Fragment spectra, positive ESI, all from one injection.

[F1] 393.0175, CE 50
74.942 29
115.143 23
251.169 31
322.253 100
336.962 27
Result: Likely inorganic or metal-containing ion. A better scan would help confirm this. Estimated probability 0.78. Retention time: 722 s.

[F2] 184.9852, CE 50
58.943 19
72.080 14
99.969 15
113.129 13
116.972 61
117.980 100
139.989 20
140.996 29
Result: Likely inorganic or metal-containing ion. Estimated probability 0.80. Retention time: 723 s.

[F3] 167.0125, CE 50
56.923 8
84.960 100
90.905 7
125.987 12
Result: Likely inorganic or metal-containing ion. Estimated probability 0.65. Retention time: 723 s.

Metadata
Mass spectrometer: Thermo Orbitrap Exploris 240
Run type: pooled QC
Sample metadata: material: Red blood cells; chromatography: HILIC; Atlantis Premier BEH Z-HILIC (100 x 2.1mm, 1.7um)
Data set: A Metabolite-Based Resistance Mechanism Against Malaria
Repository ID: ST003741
